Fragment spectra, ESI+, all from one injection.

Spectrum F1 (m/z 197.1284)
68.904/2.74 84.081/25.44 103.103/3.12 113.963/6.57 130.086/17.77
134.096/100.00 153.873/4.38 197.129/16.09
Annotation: [M+H]+ of C10H16N2O2, probably alpha-Amino-1H-pyrrole-1-hexanoic acid, NC(CCCCn1cccc1)C(=O)O. Class: Carboxylic acids and derivatives. RT = 1.4 min.
Peak formulas, by exact mass: m/z 84.081 C5H10N+; m/z 130.086 C6H12NO2+ (piece *CCCCC(N)C(=O)O); m/z 134.096 C9H12N+ loss of CH5NO2; m/z 197.129 C10H17N2O2+ (precursor)
Candidates for C10H16N2O2 [M+H]+, with the chance of each: 71% alpha-Amino-1H-pyrrole-1-hexanoic acid, NC(CCCCn1cccc1)C(=O)O; 29% none of these

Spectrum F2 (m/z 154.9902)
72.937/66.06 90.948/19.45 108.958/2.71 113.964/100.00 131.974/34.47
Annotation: Likely inorganic or metal-containing ion. RT = 1.5 min

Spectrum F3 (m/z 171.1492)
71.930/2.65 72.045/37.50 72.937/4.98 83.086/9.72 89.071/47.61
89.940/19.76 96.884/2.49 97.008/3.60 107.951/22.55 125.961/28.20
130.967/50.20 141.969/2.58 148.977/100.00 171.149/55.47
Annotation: Tentative composition C9H19N2O+. Much of the strong signal is not assigned to this ion. RT = 1.5 min

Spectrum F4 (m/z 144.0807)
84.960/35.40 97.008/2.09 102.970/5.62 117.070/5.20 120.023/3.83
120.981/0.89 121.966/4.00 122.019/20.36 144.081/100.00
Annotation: Likely inorganic or metal-containing ion. This scan alone may not settle the call. RT = 1.5 min

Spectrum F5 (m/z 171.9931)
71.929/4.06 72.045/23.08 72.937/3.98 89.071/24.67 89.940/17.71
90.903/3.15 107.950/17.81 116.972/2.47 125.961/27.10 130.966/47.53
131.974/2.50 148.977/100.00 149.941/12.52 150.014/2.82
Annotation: Likely inorganic or metal-containing ion. RT = 1.6 min

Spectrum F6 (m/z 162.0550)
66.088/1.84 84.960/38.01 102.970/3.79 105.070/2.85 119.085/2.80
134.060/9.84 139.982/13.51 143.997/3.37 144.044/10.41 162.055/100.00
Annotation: Tentative composition C9H8NO2+. RT = 1.8 min

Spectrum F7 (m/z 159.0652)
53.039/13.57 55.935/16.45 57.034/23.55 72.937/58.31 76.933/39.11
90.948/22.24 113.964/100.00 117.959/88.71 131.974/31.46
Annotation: Tentative composition C7H11O4+. This scan alone may not settle the call. Much of the strong signal is not assigned to this ion. RT = 1.9 min

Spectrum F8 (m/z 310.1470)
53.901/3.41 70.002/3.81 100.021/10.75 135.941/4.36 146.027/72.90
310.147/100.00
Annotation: Likely formula C16H23NO3S ([M+H]+, ion C16H24NO3S+). RT = 1.9 min.
Peak formulas, by exact mass: m/z 100.021 C4H6NS+; m/z 146.027 C5H8NO2S+; m/z 310.147 C16H24NO3S+ (precursor)
Candidates for C16H23NO3S [M+H]+, with the chance of each: 7% CCC(C)(C)c1ccc(OCC2NC(C(=O)O)CS2)cc1; 5% Cc1ccc(C(C)(C)C)c(OCC2NC(C(=O)O)CS2)c1; 88% none of these

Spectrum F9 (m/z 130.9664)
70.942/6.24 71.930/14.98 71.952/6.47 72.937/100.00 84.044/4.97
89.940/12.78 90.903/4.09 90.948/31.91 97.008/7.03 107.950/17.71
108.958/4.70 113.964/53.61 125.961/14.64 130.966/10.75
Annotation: Likely inorganic or metal-containing ion. RT = 1.9 min

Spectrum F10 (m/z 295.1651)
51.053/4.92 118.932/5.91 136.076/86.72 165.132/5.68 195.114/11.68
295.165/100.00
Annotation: Likely formula C15H22N2O4 ([M+H]+, ion C15H23N2O4+). Class: Carboxylic acids and derivatives. RT = 2.0 min.
Peak formulas, by exact mass: m/z 136.076 C8H10NO+; m/z 295.165 C15H23N2O4+ (precursor)
Candidates for C15H22N2O4 [M+H]+, with the chance of each: 25% H-Tyr-Ile-OH, CCC(C)C(NC(=O)C(N)Cc1ccc(O)cc1)C(=O)O; 4% H-Tyr-Leu-OH, CC(C)CC(NC(=O)C(N)Cc1ccc(O)cc1)C(=O)O; 71% none of these

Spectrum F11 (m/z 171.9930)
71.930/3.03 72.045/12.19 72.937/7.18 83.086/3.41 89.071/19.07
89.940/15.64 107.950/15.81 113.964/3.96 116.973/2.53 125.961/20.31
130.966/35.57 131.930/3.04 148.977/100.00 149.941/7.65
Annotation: Likely inorganic or metal-containing ion. RT = 2.0 min

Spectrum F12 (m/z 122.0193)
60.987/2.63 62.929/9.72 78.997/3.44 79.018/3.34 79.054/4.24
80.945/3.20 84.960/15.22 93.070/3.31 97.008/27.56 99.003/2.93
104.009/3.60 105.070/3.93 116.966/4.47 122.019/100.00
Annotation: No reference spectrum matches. Formula: undetermined. Precursor loses H2O to 104.009. RT = 2.0 min

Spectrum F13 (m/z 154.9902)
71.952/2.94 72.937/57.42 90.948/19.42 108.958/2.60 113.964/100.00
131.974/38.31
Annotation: Likely inorganic or metal-containing ion. RT = 2.0 min

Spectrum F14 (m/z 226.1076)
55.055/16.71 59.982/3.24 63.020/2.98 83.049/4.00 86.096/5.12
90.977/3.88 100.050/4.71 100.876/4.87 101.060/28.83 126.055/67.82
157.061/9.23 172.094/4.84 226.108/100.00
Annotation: Tentative composition C11H16NO4+. RT = 2.0 min.
Peak formulas, by exact mass: m/z 55.055 C4H7+; m/z 83.049 C5H7O+; m/z 86.096 C5H12N+; m/z 101.060 C5H9O2+; m/z 126.055 C6H8NO2+; m/z 226.108 C11H16NO4+ (precursor)
Candidates for C11H15NO4 [M+H]+, with the chance of each: 35% 5-(3-hydroxy-2-methyl-4-oxo-1-pyridinyl)pentanoic acid, Cc1c(O)c(=O)ccn1CCCCC(=O)O; 65% none of these

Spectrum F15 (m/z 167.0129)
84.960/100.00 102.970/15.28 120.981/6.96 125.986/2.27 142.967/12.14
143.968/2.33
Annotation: Likely inorganic or metal-containing ion. RT = 2.1 min

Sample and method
Species: Rattus
Acquired on: Q Exactive
Preparation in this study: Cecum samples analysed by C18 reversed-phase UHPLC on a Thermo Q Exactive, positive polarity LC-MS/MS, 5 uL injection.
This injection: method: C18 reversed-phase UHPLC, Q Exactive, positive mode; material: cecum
Data set: SEED - Rat Cecum
Accession: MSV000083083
